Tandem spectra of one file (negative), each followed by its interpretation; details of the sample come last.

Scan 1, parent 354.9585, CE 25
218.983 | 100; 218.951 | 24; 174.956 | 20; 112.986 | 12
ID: Reads as inorganic or metal-containing ion. Confidence 0.80. Elutes at 30 s.

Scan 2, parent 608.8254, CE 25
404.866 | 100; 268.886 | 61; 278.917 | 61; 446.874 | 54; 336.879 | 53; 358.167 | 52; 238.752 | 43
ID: Reads as inorganic or metal-containing ion. Confidence 0.80. Elutes at 30 s.

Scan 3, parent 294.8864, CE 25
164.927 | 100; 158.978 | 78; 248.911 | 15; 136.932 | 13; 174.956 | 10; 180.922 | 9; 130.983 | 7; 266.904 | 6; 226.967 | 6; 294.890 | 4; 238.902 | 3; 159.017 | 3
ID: Reads as inorganic or metal-containing ion. Confidence 0.80. Elutes at 31 s.

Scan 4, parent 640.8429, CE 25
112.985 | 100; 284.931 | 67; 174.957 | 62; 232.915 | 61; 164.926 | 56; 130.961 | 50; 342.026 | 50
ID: Reads as inorganic or metal-containing ion. Confidence 0.65. Elutes at 32 s.

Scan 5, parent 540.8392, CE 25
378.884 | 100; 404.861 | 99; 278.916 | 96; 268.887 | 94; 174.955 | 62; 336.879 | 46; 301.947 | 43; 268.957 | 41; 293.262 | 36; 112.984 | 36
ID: Reads as inorganic or metal-containing ion. Confidence 0.80. Elutes at 33 s.

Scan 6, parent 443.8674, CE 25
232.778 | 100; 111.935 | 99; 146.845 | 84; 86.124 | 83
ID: Reads as inorganic or metal-containing ion. Confidence 0.65. Elutes at 33 s.

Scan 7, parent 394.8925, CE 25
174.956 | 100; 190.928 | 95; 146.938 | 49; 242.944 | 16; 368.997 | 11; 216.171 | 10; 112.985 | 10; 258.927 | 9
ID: Reads as inorganic or metal-containing ion. Confidence 0.80. Elutes at 34 s.

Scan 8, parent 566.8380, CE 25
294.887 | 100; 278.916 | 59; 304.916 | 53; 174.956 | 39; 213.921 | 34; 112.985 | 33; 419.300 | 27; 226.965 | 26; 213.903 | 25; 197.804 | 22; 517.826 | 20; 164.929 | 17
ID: Reads as inorganic or metal-containing ion. Confidence 0.80. Elutes at 35 s.

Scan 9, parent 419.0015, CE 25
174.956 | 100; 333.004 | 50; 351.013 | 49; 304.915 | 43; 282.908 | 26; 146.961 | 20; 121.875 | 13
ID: Reads as inorganic or metal-containing ion. Confidence 0.80. Elutes at 35 s.

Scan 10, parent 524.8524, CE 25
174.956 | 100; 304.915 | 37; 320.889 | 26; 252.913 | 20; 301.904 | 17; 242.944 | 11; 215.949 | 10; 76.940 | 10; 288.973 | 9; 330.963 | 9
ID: Reads as inorganic or metal-containing ion. Confidence 0.80. Elutes at 37 s.

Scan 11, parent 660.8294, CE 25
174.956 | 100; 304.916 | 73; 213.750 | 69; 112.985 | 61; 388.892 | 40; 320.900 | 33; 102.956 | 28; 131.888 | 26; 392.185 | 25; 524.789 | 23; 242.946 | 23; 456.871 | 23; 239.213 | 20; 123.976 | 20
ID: Reads as inorganic or metal-containing ion. Confidence 0.80. Elutes at 38 s.

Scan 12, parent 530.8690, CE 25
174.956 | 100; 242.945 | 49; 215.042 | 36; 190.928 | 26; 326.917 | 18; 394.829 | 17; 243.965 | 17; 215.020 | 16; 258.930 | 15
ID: Reads as inorganic or metal-containing ion. Confidence 0.80. Elutes at 40 s.

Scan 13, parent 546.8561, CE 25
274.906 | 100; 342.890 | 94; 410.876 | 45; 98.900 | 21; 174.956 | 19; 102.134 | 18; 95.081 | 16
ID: Reads as inorganic or metal-containing ion. Confidence 0.80. Elutes at 41 s.

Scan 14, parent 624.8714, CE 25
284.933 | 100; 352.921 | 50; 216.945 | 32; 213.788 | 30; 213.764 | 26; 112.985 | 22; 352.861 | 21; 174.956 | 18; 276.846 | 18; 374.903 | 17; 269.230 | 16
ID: Reads as inorganic or metal-containing ion. Confidence 0.80. Elutes at 41 s.

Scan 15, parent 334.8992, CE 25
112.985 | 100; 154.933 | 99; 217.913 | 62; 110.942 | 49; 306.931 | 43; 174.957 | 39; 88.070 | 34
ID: Reads as inorganic or metal-containing ion. Confidence 0.65. Elutes at 42 s.

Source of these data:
Species: Homo sapiens
Instrument: ABI Sciex 6600 TripleTOF
Run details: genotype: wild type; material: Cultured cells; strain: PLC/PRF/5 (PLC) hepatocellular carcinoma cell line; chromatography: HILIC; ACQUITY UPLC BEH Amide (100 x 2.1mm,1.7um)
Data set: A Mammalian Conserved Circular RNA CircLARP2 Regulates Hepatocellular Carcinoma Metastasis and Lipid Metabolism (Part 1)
